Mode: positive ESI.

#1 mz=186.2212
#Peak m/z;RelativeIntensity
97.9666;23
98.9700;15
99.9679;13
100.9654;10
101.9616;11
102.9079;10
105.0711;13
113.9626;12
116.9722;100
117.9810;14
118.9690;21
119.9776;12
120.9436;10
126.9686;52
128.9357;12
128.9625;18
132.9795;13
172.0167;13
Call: Ion formula probably C12H28N+. Some main peaks are unassigned, so the spectrum may be mixed. RT 536 s.

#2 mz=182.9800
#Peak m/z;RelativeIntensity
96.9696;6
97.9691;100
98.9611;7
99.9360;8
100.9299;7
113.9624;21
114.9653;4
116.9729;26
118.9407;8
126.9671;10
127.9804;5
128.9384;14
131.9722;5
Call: Reads as inorganic or metal-containing ion. (p = 0.80). RT 547 s.

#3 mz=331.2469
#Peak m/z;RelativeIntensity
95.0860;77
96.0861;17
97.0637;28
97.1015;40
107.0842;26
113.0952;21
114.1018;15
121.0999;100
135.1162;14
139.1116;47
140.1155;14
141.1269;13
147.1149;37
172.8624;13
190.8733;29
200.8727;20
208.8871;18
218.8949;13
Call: Ion formula probably C18H35O5+. (p = 0.87). RT 549 s.
Fragment ions: 95.0860: C7H11+; 97.0637: C6H9O+; 97.1015: C7H13+; 107.0842: C8H11+; 113.0952: C7H13O+; 121.0999: C9H13+; 135.1162: C10H15+; 139.1116: C9H15O+; 141.1269: C9H17O+

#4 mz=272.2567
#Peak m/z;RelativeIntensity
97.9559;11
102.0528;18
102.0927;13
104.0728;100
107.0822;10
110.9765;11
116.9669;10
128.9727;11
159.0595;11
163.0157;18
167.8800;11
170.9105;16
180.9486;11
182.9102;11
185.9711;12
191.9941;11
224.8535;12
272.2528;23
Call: Ion formula probably C16H34NO2+. A better scan would help confirm this. Some main peaks are unassigned, so the spectrum may be mixed. RT 554 s.

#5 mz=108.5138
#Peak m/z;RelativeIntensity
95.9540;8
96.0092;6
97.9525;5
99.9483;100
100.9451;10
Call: Reads as inorganic or metal-containing ion. (p = 0.80). RT 555 s.

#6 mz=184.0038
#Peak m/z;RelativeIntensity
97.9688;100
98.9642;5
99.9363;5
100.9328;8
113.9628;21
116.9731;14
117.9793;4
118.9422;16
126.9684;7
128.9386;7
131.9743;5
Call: Reads as inorganic or metal-containing ion. (p = 0.80). RT 573 s.

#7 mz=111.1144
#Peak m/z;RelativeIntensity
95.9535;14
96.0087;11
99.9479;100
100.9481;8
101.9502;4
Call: Reads as inorganic or metal-containing ion. (p = 0.80). RT 574 s.

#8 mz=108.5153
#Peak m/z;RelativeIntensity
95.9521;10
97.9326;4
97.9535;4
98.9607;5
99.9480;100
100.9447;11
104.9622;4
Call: Reads as inorganic or metal-containing ion. (p = 0.80). RT 587 s.

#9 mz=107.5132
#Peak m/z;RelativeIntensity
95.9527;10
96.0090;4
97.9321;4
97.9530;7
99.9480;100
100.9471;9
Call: Reads as inorganic or metal-containing ion. (p = 0.80). RT 590 s.

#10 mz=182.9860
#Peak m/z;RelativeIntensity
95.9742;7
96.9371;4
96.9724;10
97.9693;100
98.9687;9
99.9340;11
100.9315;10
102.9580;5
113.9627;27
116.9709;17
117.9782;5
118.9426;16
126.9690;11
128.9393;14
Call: Reads as inorganic or metal-containing ion. (p = 0.80). RT 591 s.

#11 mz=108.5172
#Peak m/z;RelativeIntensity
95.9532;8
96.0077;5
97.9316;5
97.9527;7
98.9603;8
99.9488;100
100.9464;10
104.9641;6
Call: Reads as inorganic or metal-containing ion. (p = 0.80). RT 598 s.

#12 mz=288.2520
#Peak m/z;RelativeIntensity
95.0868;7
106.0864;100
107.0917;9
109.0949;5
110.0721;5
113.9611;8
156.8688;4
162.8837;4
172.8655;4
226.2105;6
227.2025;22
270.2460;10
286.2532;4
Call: Tentatively Lauryl diethanolamide, CCCCCCCCCCCC(=O)N(CCO)CCO or a related isomer (C16H33NO3, [M+H]+). (p = 0.57). RT 606 s.
Fragment ions: 95.0868: C7H11+; 106.0864: C4H12NO2+; 227.2025: C14H27O2+; 270.2460: C16H32NO2+
Ranked candidates for C16H33NO3 [M+H]+: Lauryl diethanolamide, CCCCCCCCCCCC(=O)N(CCO)CCO 57%; N-[2-(2-hydroxyethoxy)ethyl]dodecanamide, CCCCCCCCCCCC(=O)NCCOCCO 7%; other 36%

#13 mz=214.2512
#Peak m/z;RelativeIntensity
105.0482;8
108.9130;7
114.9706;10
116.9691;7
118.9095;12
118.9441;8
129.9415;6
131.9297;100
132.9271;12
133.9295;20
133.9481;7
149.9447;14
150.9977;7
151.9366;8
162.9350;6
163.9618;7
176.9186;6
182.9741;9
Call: Ion formula probably C14H32N+. A better scan would help confirm this. Some main peaks are unassigned, so the spectrum may be mixed. RT 616 s.

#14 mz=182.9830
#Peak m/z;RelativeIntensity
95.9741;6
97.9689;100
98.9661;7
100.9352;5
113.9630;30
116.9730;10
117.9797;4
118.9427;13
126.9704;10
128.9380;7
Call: Reads as inorganic or metal-containing ion. (p = 0.80). RT 618 s.

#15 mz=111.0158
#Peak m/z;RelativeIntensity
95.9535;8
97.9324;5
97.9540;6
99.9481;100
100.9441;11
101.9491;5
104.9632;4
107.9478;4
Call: Reads as inorganic or metal-containing ion. (p = 0.80). RT 634 s.

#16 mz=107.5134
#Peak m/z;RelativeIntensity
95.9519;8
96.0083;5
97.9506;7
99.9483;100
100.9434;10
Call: Reads as inorganic or metal-containing ion. (p = 0.80). RT 639 s.

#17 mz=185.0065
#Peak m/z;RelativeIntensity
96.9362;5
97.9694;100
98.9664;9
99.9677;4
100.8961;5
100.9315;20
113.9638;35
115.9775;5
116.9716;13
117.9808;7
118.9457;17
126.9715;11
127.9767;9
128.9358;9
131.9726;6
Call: Reads as inorganic or metal-containing ion. (p = 0.80). RT 643 s.

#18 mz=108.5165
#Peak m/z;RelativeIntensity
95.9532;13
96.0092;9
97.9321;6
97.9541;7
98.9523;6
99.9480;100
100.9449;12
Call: Reads as inorganic or metal-containing ion. (p = 0.80). RT 653 s.

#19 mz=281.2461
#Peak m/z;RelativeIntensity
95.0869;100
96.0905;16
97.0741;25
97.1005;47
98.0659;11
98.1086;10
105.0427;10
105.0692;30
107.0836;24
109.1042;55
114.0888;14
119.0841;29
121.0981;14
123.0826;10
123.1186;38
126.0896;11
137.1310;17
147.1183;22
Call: Ion formula probably C18H33O2+. (p = 0.87). RT 658 s.
Fragment ions: 95.0869: C7H11+; 97.1005: C7H13+; 105.0692: C8H9+; 119.0841: C9H11+; 123.1186: C9H15+; 137.1310: C10H17+; 147.1183: C11H15+

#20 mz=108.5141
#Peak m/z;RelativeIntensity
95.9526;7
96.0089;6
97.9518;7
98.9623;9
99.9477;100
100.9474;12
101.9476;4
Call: Reads as inorganic or metal-containing ion. (p = 0.80). RT 662 s.

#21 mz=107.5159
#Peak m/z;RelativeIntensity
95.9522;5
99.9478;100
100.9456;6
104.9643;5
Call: Reads as inorganic or metal-containing ion. (p = 0.80). RT 664 s.

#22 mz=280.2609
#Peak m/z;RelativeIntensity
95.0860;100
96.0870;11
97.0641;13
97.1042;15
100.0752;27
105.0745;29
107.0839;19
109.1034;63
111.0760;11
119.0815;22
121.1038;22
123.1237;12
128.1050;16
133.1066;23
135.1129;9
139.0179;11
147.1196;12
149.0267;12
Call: Ion formula probably C18H34NO+. A better scan would help confirm this. Some main peaks are unassigned, so the spectrum may be mixed. RT 666 s.

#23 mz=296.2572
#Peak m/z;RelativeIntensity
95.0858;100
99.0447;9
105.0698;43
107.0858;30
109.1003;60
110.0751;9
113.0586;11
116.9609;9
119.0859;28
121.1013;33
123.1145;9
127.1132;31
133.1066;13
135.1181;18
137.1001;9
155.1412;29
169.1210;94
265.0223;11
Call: Ion formula probably C18H34NO2+. (p = 0.87). RT 680 s.
Fragment ions: 95.0858: C7H11+; 99.0447: C5H7O2+; 105.0698: C8H9+; 107.0858: C8H11+; 109.1003: C8H13+; 113.0586: C6H9O2+; 119.0859: C9H11+; 121.1013: C9H13+; 127.1132: C8H15O+; 135.1181: C10H15+; 169.1210: C10H17O2+

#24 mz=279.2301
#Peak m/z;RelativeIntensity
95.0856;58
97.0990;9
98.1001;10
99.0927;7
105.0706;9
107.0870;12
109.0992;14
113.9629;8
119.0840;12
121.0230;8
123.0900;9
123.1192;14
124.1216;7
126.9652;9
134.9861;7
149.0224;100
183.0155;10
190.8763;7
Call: Ion formula probably C18H31O2+. Another ion of the same compound would help confirm this. Some main peaks are unassigned, so the spectrum may be mixed. RT 680 s.

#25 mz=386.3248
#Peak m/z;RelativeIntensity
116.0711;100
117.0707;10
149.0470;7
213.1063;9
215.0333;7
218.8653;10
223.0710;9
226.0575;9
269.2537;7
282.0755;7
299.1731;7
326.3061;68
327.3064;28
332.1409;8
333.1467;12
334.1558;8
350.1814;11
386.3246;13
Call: Ion formula probably C22H44NO4+. (p = 0.60). RT 689 s.
Fragment ions: 116.0711: C5H10NO2+; 117.0707: C9H9+; 326.3061: C20H40NO2+; 386.3246: C22H44NO4+ precursor

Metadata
Species: Penicillium solitum
Instrument: compact
Preparation in this study: Cultures grown on Cheese Curd Agar, extracted with acetonitrile, analysed by LC-MS/MS on a Bruker compact instrument.
Sample metadata: extract: acetonitrile; genotype: laeA knockout; method: LC-MS/MS, Bruker compact; medium: Cheese Curd Agar
Project: 20200304 WT laeA P.solitum extracts
